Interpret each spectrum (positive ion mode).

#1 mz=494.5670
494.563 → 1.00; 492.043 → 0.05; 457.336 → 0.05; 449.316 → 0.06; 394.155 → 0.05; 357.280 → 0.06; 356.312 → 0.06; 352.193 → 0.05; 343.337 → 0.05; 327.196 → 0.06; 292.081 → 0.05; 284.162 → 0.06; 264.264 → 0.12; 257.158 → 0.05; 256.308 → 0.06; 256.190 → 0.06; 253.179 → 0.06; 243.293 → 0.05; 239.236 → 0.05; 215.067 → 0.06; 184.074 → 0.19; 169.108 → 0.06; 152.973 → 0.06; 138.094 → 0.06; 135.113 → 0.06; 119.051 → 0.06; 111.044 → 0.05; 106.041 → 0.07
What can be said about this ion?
Small ions: 169.108 C7H13N4O+, 135.113 C5H15N2O2+, 111.044 C6H7O2+. Eluted at 528 s.

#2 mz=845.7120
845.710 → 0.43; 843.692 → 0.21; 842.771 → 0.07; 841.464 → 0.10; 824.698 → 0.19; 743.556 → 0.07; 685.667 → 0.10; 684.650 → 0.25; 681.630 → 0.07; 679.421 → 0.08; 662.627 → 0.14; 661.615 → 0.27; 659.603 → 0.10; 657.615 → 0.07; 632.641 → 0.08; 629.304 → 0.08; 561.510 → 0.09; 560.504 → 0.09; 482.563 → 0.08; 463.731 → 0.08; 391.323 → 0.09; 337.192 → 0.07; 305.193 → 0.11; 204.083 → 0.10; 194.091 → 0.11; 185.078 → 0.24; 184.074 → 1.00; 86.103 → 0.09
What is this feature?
Probably PC O-40:2, C48H94NO7P, as [M+NH4]+. Eluted at 518 s.
Peak assignments: 845.710 = C48H98N2O7P+ (precursor); 662.627 = C46H80NO+; 661.615 = C43H81O4+

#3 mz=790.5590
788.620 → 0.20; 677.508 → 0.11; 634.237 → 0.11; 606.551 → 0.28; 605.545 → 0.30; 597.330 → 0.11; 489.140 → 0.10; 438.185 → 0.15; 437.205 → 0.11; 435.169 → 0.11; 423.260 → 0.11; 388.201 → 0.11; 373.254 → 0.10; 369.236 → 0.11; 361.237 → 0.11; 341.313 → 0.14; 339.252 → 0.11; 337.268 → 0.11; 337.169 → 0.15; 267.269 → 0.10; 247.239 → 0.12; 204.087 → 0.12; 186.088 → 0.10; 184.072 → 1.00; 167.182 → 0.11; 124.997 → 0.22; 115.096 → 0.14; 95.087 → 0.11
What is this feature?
Composition C42H81NO10P+; not identified further. Eluted at 392 s.

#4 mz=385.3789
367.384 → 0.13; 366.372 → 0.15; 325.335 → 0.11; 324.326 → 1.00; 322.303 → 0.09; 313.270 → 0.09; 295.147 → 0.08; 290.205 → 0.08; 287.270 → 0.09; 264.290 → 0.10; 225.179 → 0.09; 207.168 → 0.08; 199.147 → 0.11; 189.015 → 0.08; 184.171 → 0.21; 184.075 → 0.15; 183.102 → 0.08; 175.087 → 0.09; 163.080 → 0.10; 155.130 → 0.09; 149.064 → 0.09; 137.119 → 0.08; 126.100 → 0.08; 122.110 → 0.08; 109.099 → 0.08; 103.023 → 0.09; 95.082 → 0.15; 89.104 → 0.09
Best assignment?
Ion formula probably C23H49N2O2+. Eluted at 478 s.
Peak assignments: 324.326 = C21H42NO+ (loss of C2H7NO); 287.270 = C16H35N2O2+ (loss of C7H14)
Candidates for C23H48N2O2 [M+H]+, with the chance of each: 0.17 N,N-dimethyl-3-(octadecanoylamino)propan-1-amine oxide, CCCCCCCCCCCCCCCCCC(=O)NCCC[N+](C)(C)[O-]; 0.83 something else

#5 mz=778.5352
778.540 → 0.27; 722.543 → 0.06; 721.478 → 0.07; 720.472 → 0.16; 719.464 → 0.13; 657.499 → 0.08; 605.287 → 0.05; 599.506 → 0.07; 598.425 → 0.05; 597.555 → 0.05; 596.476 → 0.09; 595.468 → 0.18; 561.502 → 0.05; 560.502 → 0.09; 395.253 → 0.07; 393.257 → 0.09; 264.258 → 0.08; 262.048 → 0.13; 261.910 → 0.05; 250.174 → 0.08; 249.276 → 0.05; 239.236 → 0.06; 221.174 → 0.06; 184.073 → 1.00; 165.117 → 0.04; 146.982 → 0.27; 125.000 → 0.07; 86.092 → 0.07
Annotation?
Likely formula C44H76NO8P ([M+H]+, ion C44H77NO8P+). Eluted at 546 s.
Peak assignments: 778.540 = C44H77NO8P+ (precursor); 720.472 = C41H69O8P+•; 719.464 = C41H68O8P+ (loss of C3H9N); 657.499 = C41H70O4P+; 599.506 = C39H67O4+; 598.425 = C33H61NO6P+; 595.468 = C32H68O7P+; 262.048 = C9H13NO6P+; 221.174 = C11H25O4+; 125.000 = C2H6O4P+

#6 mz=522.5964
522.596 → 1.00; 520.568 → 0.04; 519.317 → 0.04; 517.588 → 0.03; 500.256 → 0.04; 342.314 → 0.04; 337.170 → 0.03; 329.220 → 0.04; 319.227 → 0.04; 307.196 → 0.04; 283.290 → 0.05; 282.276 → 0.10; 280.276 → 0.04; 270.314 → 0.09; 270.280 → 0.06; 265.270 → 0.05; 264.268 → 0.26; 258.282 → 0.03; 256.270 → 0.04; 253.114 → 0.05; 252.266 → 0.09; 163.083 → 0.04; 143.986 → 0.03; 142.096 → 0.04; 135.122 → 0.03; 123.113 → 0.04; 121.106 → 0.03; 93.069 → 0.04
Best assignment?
Ion formula probably C36H76N+. Eluted at 507 s.

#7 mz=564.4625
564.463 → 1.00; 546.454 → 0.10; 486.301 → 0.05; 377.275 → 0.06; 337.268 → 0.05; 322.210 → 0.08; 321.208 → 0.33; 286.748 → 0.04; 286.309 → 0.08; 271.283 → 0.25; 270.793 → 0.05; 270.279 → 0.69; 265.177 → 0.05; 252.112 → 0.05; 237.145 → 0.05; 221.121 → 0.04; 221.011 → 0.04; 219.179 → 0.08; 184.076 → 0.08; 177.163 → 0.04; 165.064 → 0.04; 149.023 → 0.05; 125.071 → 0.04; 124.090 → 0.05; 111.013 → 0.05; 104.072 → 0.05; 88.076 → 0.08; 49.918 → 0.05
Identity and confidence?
Ion formula probably C34H62NO5+. Eluted at 495 s.
Peak assignments: 564.463 = C34H62NO5+ (precursor); 546.454 = C34H60NO4+ (loss of H2O); 321.208 = C19H29O4+; 270.279 = C17H36NO+; 177.163 = C13H21+; 149.023 = C8H5O3+; 88.076 = C4H10NO+

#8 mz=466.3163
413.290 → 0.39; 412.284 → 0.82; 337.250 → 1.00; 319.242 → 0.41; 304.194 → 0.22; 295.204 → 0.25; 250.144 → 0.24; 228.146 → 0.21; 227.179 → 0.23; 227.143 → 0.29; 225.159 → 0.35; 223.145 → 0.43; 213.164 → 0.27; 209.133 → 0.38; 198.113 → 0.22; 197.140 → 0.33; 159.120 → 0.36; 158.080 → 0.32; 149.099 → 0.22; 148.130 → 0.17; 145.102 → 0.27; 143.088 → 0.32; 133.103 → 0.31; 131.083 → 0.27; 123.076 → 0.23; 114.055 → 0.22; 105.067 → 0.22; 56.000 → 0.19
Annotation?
Composition C26H44NO6+; not identified further. Eluted at 274 s.

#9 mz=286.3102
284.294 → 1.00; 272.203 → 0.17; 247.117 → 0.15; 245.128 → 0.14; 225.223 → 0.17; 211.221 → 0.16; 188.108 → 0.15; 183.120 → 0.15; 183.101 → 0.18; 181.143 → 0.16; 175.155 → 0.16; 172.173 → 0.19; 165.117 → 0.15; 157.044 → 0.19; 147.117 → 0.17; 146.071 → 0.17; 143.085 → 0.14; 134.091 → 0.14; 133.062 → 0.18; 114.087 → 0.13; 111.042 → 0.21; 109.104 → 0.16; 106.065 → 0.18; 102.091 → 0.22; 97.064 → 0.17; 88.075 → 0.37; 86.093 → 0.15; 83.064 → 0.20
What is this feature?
Ion formula probably C18H40NO+. Some main peaks are unassigned, so the spectrum may be mixed. Eluted at 551 s.

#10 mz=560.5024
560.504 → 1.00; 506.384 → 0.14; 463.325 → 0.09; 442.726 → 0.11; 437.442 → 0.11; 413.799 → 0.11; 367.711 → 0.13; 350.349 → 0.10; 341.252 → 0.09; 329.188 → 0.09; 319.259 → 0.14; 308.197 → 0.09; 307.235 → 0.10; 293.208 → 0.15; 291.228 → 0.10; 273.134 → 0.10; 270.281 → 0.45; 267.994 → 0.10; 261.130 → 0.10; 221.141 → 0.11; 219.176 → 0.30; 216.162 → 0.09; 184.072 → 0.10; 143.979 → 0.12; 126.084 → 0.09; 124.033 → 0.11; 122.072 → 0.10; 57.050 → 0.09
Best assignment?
Composition C34H67NNaO3+; not identified further. Another ion of the same compound would help confirm this. Eluted at 517 s.

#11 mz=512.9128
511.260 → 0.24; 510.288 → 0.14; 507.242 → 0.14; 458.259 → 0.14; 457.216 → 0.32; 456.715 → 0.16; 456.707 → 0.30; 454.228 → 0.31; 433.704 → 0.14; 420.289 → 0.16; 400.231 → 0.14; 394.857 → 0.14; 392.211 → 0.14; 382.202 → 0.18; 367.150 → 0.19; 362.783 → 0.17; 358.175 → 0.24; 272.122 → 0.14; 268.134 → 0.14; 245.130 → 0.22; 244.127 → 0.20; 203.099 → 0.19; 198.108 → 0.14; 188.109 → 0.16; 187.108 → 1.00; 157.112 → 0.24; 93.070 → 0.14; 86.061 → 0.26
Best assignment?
Small ions: 93.070 C7H9+, 86.061 C4H8NO+. Eluted at 166 s.

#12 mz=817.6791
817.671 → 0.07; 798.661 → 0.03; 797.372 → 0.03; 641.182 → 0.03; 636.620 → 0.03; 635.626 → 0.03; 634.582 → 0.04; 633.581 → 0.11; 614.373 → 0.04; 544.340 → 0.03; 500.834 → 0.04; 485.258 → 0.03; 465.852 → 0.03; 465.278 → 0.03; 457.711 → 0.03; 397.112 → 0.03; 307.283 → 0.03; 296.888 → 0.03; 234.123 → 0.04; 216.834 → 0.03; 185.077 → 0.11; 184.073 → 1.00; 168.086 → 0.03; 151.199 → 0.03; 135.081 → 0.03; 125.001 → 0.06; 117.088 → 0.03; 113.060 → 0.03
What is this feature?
Ion formula probably C46H94N2O7P+. Likely class: Glycerophospholipids. Eluted at 415 s.
Peak assignments: 817.671 = C46H94N2O7P+ (precursor); 125.001 = C2H6O4P+

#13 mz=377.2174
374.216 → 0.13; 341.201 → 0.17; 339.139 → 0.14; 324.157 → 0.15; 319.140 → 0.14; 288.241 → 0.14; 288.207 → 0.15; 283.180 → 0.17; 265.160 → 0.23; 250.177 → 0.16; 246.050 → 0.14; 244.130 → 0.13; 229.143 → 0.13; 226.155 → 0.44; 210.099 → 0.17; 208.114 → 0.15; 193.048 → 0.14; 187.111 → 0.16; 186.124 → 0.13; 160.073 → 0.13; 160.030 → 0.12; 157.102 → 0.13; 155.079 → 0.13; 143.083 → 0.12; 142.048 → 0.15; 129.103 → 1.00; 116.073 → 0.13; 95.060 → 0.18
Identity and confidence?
Small ions: 129.103 C6H13N2O+, 95.060 C5H7N2+. Eluted at 166 s.

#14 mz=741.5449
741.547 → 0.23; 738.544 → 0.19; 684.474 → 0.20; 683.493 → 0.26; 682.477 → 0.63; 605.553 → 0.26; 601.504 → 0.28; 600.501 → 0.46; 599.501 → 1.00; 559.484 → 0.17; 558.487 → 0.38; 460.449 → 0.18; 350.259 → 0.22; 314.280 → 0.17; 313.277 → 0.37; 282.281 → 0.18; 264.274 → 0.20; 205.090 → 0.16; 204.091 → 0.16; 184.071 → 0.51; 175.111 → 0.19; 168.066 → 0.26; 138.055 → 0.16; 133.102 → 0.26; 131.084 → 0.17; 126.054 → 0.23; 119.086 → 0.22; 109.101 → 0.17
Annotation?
Small ions: 138.055 C7H8NO2+, 119.086 C9H11+, 109.101 C8H13+. Eluted at 484 s.

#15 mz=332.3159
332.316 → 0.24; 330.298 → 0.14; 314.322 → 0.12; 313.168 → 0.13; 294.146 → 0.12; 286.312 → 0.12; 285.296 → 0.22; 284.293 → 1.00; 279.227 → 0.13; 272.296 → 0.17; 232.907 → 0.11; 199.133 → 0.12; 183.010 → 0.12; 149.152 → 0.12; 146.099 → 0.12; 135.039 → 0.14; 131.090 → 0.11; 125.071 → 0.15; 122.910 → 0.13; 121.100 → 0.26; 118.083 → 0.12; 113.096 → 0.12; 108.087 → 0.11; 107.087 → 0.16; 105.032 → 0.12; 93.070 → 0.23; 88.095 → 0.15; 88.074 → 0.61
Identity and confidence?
Ion formula probably C19H42NO3+. Some main peaks are unassigned, so the spectrum may be mixed. Eluted at 392 s.

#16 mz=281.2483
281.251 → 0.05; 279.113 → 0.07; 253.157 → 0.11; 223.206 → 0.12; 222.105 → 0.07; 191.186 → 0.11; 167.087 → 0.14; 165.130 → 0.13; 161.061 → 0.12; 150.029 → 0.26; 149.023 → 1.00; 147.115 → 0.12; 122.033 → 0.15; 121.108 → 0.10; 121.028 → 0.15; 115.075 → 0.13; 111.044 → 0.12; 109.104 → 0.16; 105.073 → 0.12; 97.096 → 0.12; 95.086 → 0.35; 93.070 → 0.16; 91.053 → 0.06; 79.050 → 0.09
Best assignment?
Ion formula probably C18H33O2+. A better scan would help confirm this. Some main peaks are unassigned, so the spectrum may be mixed. Eluted at 468 s.

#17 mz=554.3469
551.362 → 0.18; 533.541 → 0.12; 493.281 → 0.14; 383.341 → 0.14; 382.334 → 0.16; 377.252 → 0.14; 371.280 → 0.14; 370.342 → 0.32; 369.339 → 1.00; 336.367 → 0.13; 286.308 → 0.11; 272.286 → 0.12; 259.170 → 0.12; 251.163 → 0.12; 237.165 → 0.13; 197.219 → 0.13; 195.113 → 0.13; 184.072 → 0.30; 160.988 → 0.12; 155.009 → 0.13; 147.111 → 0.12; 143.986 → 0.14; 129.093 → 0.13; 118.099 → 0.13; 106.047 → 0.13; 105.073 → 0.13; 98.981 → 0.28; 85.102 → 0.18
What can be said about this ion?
Composition C26H53NO9P+; not identified further. A better scan would help confirm this. Eluted at 487 s.

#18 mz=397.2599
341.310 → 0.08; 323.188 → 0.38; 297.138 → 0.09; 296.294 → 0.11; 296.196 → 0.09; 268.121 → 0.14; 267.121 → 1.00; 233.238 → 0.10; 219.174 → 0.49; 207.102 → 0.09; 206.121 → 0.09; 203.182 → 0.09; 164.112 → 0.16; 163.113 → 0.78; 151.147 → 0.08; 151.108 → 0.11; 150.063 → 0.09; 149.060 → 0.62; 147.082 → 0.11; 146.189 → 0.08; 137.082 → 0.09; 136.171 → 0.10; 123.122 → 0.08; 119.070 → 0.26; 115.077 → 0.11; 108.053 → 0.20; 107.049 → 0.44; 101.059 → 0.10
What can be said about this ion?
Ion formula probably C22H37O6+. A better scan would help confirm this. Eluted at 355 s.
Peak assignments: 219.174 = C15H23O+; 207.102 = C12H15O3+; 163.113 = C11H15O+; 149.060 = C9H9O2+; 147.082 = C10H11O+; 137.082 = C5H13O4+; 119.070 = C5H11O3+; 107.049 = C7H7O+; 101.059 = C5H9O2+

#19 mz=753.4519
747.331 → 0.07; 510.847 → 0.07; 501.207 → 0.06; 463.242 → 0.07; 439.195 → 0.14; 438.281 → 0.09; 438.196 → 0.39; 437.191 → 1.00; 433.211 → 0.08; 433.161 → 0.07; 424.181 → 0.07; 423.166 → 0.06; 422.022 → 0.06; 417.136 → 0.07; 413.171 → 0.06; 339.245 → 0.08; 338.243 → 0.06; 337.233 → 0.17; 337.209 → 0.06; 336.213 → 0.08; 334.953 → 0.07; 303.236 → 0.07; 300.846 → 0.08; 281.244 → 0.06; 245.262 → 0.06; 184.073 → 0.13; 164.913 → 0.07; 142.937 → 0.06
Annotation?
Ion formula probably C42H66NaO10+. A better scan would help confirm this. Eluted at 361 s.

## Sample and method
Study organism: Homo sapiens
Instrument: maXis
Study design: Co-cultures of cystic fibrosis sputum samples with fermented food samples were grown in the WinCF system. Designs include fermented foods alone, sputum alone, sputum with food, and fermented foods at varying pH.
Sample: material: fermented food; food sample: FF13
Project: CF Sputum vs. Food
